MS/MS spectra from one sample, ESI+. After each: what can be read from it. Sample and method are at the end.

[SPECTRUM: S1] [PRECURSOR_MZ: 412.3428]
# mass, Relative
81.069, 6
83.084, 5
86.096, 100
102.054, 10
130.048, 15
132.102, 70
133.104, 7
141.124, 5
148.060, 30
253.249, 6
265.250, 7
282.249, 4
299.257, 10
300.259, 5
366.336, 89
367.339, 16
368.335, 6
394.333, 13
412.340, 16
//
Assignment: Composition C24H46NO4+; not identified further. A better scan would help confirm this. Observed at 5.8 min.
Annotated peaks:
  412.340 = C24H46NO4+ precursor
  366.336 = C23H44NO2+ (loss of CH2O2)
  299.257 = C18H35O3+
  148.060 = C5H10NO4+
  132.102 = C6H14NO2+
  86.096 = C5H12N+
  81.069 = C6H9+

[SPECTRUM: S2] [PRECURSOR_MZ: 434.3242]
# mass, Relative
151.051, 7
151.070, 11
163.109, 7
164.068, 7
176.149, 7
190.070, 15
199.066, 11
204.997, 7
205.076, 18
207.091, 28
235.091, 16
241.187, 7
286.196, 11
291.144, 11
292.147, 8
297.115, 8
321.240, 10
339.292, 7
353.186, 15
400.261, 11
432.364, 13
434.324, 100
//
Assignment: Composition C24H45NNaO4+; not identified further. Another ion of the same compound would help confirm this. Observed at 5.8 min.

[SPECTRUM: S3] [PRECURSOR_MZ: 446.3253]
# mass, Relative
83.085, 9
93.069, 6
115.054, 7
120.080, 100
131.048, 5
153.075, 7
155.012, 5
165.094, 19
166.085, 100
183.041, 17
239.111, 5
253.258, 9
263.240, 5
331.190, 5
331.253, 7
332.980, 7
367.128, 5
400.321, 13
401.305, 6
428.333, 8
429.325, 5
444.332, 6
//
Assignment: Best ion formula, uncertain: C27H44NO4+. Observed at 5.8 min.
Annotated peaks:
  401.305 = C26H41O3+ (loss of CH3NO)
  400.321 = C26H42NO2+ (loss of CH2O2)
  331.190 = C20H27O4+
  166.085 = C9H12NO2+
  131.048 = C9H7O+
  120.080 = C8H10N+
  115.054 = C9H7+
  93.069 = C7H9+
  83.085 = C6H11+

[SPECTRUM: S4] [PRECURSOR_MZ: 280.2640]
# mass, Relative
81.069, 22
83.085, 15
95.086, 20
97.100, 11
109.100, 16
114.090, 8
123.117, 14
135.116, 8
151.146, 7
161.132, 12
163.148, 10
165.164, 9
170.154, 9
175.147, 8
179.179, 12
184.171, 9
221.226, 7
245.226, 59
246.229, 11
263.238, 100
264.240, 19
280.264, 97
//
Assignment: Best ion formula, uncertain: C18H34NO+. Observed at 5.8 min.
Annotated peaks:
  280.264 = C18H34NO+ precursor
  245.226 = C18H29+ (loss of H2O + NH3)
  221.226 = C16H29+ (loss of C2H5NO)
  179.179 = C13H23+
  170.154 = C10H20NO+
  165.164 = C12H21+
  163.148 = C12H19+
  135.116 = C10H15+
  123.117 = C9H15+
  114.090 = C6H12NO+
  109.100 = C8H13+
  97.100 = C7H13+
  95.086 = C7H11+
  83.085 = C6H11+
  81.069 = C6H9+

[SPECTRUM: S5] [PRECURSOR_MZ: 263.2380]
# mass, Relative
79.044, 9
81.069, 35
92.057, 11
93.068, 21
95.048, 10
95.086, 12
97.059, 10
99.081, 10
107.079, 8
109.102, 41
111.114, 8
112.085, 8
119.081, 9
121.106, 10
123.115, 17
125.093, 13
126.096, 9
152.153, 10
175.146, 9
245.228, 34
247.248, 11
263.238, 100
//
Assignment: Losses from the precursor: H2O to 245.228. Low-mass fragments fit 95.086 C7H11+, 81.069 C6H9+. Observed at 5.8 min.

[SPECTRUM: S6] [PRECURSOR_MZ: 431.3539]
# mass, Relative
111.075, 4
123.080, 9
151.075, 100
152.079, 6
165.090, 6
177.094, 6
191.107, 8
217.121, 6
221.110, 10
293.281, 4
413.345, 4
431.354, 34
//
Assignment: Composition C28H47O3+; not identified further. A better scan would help confirm this. Observed at 5.9 min.
Annotated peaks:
  431.354 = C28H47O3+ precursor
  217.121 = C14H17O2+
  165.090 = C10H13O2+
  151.075 = C9H11O2+
  123.080 = C8H11O+

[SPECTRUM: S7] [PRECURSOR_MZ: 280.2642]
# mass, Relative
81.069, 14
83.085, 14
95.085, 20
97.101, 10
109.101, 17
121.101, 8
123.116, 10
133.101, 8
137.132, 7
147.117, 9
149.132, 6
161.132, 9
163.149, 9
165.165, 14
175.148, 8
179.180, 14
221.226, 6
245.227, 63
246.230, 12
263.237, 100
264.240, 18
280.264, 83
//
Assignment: Best ion formula, uncertain: C18H34NO+. Observed at 5.9 min.

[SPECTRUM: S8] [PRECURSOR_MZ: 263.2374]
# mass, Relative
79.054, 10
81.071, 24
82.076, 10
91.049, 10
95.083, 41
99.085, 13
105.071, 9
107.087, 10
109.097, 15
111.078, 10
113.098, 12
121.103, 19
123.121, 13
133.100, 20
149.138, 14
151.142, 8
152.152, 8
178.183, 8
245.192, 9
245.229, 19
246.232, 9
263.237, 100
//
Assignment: Composition C18H31O+; not identified further. May be an in-source fragment. Observed at 5.9 min.

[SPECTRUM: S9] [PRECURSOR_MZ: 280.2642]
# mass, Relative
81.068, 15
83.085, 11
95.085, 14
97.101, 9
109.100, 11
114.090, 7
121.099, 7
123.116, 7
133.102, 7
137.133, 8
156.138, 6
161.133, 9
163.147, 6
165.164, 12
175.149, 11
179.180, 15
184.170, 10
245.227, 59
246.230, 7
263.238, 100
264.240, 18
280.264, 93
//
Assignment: Best ion formula, uncertain: C18H34NO+. Observed at 5.9 min.

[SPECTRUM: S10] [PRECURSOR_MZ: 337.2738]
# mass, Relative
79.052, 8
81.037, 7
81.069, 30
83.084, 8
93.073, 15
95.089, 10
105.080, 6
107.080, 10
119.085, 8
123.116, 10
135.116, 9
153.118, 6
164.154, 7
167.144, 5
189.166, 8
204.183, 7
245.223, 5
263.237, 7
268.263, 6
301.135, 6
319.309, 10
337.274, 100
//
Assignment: A weak lead: MG 18:2, C21H38O4, [M+H-H2O]+. Observed at 5.9 min.

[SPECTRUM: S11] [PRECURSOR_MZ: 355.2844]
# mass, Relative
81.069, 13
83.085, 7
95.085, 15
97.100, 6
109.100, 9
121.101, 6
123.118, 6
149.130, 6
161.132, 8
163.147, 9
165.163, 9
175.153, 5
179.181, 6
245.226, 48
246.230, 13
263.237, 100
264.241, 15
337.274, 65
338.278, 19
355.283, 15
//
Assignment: Composition C21H39O4+; not identified further. A better scan would help confirm this. Observed at 5.9 min.

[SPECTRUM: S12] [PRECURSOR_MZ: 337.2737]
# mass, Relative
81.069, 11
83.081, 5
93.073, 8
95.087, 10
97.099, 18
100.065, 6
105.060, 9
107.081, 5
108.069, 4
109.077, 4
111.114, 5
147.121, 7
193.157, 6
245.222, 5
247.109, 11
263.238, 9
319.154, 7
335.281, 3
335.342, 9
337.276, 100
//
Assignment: Low-mass fragments fit 107.081 C3H11N2O2+, 81.069 C6H9+. Observed at 5.9 min.

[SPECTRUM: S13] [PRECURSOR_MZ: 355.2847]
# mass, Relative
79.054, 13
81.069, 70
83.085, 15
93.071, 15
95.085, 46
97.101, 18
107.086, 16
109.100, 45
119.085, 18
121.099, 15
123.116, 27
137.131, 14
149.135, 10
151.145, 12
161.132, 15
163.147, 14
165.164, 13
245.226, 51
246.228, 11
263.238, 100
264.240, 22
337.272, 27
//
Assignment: Composition C21H39O4+; not identified further. Observed at 6.0 min.
Annotated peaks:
  337.272 = C21H37O3+ (loss of H2O)
  245.226 = C18H29+
  165.164 = C12H21+
  163.147 = C12H19+
  161.132 = C12H17+
  123.116 = C9H15+
  119.085 = C9H11+
  109.100 = C8H13+
  107.086 = C8H11+
  97.101 = C7H13+
  95.085 = C7H11+
  83.085 = C6H11+
  81.069 = C6H9+
  79.054 = C6H7+

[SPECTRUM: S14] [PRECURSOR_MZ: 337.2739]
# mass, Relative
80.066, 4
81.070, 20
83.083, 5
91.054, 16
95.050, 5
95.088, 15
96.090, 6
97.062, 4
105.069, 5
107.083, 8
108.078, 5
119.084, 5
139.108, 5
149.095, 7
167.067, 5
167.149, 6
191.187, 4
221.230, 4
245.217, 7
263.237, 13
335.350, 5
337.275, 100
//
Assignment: Low-mass fragments fit 105.069 C8H9+, 91.054 C7H7+, 81.070 C6H9+. Commonly read as 91.054 (benzyl or tropylium), though other structures fit. Observed at 6.0 min.

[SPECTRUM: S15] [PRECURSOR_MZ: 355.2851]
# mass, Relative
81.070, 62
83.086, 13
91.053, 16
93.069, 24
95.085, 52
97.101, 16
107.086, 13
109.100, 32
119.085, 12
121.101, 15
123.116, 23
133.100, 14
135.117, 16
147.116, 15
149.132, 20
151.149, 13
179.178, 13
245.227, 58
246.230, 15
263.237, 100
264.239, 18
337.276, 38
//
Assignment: Likely formula C21H38O4 ([M+H]+, ion C21H39O4+). Observed at 6.0 min.
Annotated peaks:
  263.237 = C18H31O+ (loss of C3H8O3)
  179.178 = C13H23+
  149.132 = C11H17+
  147.116 = C11H15+
  135.117 = C10H15+
  133.100 = C10H13+
  123.116 = C9H15+
  121.101 = C9H13+
  119.085 = C9H11+
  109.100 = C8H13+
  107.086 = C8H11+
  97.101 = C7H13+
  95.085 = C7H11+
  93.069 = C7H9+
  91.053 = C7H7+
  83.086 = C6H11+
  81.070 = C6H9+

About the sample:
Organism: Homo sapiens
MS platform: maXis
This injection: extract: methanol-water (1:1); material: feces; clinical group: healthy; method: reverse phase C18, ESI positive, maXis II
Dataset: twin study
Repository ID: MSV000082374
